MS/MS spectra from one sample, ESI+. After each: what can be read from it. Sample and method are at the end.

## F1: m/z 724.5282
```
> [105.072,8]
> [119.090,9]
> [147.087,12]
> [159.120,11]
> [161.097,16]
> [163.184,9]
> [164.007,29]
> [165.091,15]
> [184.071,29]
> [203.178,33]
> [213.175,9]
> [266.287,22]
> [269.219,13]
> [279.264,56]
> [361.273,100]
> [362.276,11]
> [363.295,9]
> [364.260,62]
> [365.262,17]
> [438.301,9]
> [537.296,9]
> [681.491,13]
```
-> Ion formula probably C41H75NO7P+. Observed at 11.9 min.

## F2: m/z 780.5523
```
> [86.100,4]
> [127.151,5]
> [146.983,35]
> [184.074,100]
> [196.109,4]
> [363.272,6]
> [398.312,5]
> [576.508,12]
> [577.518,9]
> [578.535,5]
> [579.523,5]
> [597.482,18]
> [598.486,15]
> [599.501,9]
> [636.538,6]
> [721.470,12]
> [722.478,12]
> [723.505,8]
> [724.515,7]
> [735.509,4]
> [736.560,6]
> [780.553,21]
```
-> Ion formula probably C42H80NNaO8P+. Likely class: Glycerophospholipids. Observed at 11.9 min.
Annotated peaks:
780.553 = C42H80NNaO8P+ (precursor)
736.560 = C41H80NNaO6P+ loss of CO2
184.074 = C12H10NO+
146.983 = C4H4O4P+

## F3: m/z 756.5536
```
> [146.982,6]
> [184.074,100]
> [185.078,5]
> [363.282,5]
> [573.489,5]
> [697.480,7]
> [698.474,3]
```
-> Ion C42H79NO8P+, likely [M+H]+ of C42H78NO8P; structure open. Likely class: Glycerophospholipids. Observed at 11.9 min.
Annotated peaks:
697.480 = C39H70O8P+ loss of C3H9N
184.074 = C12H10NO+

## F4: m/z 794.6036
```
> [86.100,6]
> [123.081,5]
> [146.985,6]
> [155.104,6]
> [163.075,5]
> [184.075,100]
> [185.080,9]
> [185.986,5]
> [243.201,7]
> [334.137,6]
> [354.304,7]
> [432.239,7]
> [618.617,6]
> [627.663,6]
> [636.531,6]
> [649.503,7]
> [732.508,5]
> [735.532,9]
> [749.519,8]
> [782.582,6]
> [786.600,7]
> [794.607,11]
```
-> Ion C46H85NO7P+, likely [M+H]+ of C46H84NO7P; structure open. Likely class: Glycerophospholipids. Observed at 11.9 min.
Annotated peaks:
794.607 = C46H85NO7P+ (precursor)
735.532 = C43H76O7P+ loss of C3H9N
636.531 = C35H75NO6P+
618.617 = C41H80NO2+
184.075 = C12H10NO+
163.075 = C10H11O2+
146.985 = C4H4O4P+

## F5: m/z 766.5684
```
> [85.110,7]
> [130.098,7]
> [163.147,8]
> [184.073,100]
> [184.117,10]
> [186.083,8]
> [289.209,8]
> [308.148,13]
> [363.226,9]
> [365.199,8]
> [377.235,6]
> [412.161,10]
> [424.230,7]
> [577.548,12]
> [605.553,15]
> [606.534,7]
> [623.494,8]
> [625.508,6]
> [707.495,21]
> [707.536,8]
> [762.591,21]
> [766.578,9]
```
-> Ion formula probably C44H81NO7P+. Observed at 11.4 min.
Annotated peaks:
766.578 = C44H81NO7P+ (precursor)
707.536 = C42H76O6P+ loss of C2H5NO
605.553 = C42H71NO+•
412.161 = C20H29O7P+•
184.073 = C5H15NO4P+
163.147 = C12H19+

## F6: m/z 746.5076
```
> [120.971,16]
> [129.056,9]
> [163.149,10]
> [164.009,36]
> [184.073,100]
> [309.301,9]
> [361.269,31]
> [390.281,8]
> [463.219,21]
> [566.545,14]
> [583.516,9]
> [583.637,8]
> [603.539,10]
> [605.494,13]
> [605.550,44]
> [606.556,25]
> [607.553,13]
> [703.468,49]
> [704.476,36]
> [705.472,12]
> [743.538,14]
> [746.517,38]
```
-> Ion formula probably C43H73NO7P+. Likely class: Glycerophospholipids. A better scan would help confirm this. Observed at 12.1 min.
Annotated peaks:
746.517 = C43H73NO7P+ (precursor)
704.476 = C41H69O7P+•
703.468 = C41H68O7P+ loss of C2H5N
606.556 = C42H72NO+
605.494 = C41H65O3+
603.539 = C42H69NO+•
184.073 = C5H15NO4P+
164.009 = C4H7NO4P+

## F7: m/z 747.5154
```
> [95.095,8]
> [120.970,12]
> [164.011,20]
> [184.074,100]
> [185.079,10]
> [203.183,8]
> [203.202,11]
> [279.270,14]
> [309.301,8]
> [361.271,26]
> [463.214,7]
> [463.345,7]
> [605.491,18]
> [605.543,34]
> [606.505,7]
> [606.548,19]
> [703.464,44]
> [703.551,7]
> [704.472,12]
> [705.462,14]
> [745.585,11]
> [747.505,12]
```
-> Ion formula probably C43H73NO7P+. The selected precursor is its M+1 isotope peak. Observed at 12.0 min.

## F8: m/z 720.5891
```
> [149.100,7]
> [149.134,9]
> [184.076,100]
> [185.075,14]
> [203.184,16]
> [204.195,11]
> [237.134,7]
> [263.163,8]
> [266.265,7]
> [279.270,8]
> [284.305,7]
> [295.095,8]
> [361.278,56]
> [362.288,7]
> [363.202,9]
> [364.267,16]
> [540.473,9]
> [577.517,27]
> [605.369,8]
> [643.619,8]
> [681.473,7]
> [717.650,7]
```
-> Ion C40H83NO7P+, likely [M+H]+ of C40H82NO7P; structure open. Likely class: Glycerophospholipids. Observed at 11.6 min.
Annotated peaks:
577.517 = C37H69O4+
263.163 = C16H23O3+
204.195 = C11H26NO2+
184.076 = C12H10NO+

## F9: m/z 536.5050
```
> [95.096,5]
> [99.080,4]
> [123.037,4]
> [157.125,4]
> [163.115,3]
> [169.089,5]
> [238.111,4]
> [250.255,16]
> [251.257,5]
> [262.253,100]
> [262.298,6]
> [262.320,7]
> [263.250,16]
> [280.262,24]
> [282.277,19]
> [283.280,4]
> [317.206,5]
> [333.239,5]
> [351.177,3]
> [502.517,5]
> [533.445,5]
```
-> A weak lead: Cer 34:2;O2, C34H65NO3, [M+H]+. A better scan would help confirm this. Observed at 11.5 min.
Annotated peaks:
282.277 = C18H36NO+
280.262 = C18H34NO+
262.253 = C18H32N+
99.080 = C6H11O+

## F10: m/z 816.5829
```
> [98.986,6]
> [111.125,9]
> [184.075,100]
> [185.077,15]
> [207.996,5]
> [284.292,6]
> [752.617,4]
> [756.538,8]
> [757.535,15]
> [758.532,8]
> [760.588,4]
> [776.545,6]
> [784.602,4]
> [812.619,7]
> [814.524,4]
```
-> A weak lead: PC O-40:8, C48H82NO7P, [M+H]+. A better scan would help confirm this. Observed at 12.0 min.
Annotated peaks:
757.535 = C45H76NO6P+•
184.075 = C12H10NO+

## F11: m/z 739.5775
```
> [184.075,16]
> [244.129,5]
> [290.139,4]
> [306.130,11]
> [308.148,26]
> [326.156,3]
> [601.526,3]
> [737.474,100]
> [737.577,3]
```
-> Ion formula probably C40H80N2NaO8+. This ion alone may not settle the call. Observed at 11.3 min.

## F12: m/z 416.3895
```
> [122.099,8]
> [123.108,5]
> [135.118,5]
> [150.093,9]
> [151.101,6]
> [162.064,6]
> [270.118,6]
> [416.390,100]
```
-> Ion formula probably C28H50NO+. A better scan would help confirm this. Observed at 11.6 min.

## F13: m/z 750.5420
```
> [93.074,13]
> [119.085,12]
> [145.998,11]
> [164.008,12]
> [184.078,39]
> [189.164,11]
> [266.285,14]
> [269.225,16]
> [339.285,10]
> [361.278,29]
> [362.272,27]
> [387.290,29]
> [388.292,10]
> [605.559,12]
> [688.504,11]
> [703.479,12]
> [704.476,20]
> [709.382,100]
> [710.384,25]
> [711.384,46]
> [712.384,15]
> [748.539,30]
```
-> Ion formula probably C43H77NO7P+. Much of the strong signal is not assigned to this ion. Observed at 11.5 min.

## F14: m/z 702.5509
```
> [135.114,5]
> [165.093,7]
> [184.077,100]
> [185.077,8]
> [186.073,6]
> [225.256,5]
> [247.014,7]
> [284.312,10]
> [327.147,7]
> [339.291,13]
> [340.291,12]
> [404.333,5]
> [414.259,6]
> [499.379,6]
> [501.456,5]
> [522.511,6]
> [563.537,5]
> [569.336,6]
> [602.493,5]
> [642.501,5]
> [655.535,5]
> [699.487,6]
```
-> Ion formula probably C38H77N3O6P+. Observed at 11.5 min.

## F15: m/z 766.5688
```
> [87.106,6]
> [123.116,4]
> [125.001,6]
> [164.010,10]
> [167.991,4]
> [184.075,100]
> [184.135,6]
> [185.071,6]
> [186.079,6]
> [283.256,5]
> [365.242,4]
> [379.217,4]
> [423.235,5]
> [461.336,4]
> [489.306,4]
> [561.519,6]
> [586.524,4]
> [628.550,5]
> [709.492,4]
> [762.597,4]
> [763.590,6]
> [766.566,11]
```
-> Ion formula probably C44H81NO7P+. Likely class: Glycerophospholipids. Observed at 11.5 min.
Annotated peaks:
766.566 = C44H81NO7P+ (precursor)
461.336 = C25H50O5P+
365.242 = C18H38O5P+
184.075 = C12H10NO+
164.010 = C4H7NO4P+
123.116 = C9H15+

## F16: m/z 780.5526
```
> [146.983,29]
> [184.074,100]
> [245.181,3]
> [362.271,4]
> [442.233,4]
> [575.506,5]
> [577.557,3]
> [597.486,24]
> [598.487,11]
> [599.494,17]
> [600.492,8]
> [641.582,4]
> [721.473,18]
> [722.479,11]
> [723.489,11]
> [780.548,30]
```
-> Ion formula probably C42H80NNaO8P+. Likely class: Glycerophospholipids. Observed at 11.3 min.
Annotated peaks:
780.548 = C42H80NNaO8P+ (precursor)
723.489 = C39H73NaO8P+ loss of C3H7N
721.473 = C39H71NaO8P+ loss of C3H9N
600.492 = C36H67NNaO4+
184.074 = C12H10NO+
146.983 = C4H4O4P+

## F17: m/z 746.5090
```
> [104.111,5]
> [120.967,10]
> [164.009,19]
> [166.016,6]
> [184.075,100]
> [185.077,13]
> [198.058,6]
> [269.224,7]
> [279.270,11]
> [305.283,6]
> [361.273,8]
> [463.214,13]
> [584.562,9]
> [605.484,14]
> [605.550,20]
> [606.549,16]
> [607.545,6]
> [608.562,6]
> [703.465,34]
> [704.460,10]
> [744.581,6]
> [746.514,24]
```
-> Ion formula probably C43H73NO7P+. Likely class: Glycerophospholipids. A better scan would help confirm this. Observed at 12.1 min.
Annotated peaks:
746.514 = C43H73NO7P+ (precursor)
704.460 = C40H67NO7P+ loss of C3H6
703.465 = C41H68O7P+ loss of C2H5N
607.545 = C42H71O2+
361.273 = C23H37O3+
305.283 = C21H37O+
269.224 = C20H29+
184.075 = C12H10NO+

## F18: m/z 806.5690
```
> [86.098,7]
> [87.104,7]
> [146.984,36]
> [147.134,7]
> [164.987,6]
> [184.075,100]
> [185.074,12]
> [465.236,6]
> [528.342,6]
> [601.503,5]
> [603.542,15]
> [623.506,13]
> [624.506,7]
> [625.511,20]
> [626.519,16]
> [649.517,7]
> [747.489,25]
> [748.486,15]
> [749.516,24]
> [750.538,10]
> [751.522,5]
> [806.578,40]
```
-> Ion C46H81NO8P+, likely [M+H]+ of C46H80NO8P; structure open. Likely class: Glycerophospholipids. Observed at 11.9 min.
Annotated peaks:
751.522 = C43H76O8P+ loss of C3H5N
750.538 = C43H77NO7P+ loss of C3H4O
748.486 = C42H71NO8P+ loss of C4H10
623.506 = C44H65NO+•
528.342 = C28H51NO6P+
184.075 = C12H10NO+
146.984 = C4H4O4P+

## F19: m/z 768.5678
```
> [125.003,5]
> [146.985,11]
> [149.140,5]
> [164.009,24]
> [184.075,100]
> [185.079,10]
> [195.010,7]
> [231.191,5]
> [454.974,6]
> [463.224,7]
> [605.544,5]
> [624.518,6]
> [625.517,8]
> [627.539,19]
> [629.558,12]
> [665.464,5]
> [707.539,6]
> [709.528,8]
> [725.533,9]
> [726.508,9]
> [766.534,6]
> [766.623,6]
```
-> Ion formula probably C44H81NO7P+. The selected precursor is its M+2 isotope peak. Observed at 11.6 min.

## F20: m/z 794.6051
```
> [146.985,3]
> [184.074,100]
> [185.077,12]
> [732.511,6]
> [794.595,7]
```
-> Ion C46H85NO7P+, likely [M+H]+ of C46H84NO7P; structure open. Likely class: Glycerophospholipids. Observed at 12.1 min.
Annotated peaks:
794.595 = C46H85NO7P+ (precursor)
184.074 = C5H15NO4P+

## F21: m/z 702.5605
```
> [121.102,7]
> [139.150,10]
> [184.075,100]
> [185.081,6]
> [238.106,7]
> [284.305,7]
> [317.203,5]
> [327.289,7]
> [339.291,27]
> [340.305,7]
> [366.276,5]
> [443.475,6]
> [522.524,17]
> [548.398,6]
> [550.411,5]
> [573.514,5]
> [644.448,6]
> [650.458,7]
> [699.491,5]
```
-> Ion formula probably C39H78N2O6P+. The selected precursor is its M+1 isotope peak. Observed at 11.6 min.

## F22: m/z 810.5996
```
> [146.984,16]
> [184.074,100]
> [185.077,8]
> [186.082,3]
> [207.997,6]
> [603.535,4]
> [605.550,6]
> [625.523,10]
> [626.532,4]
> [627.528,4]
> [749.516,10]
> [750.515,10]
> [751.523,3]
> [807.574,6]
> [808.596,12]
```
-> The ion is C46H85NO8P+. Observed at 11.7 min.

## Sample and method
Species: Homo sapiens
Mass spectrometer: maXis
This injection: extract: ethyl acetate and methanol; clinical group: cystic fibrosis; method: Bruker maXis Impact II, C18 reversed-phase LC-MS/MS; material: sputum
Dataset: Longitudinal CF Sputum Samples
Accession: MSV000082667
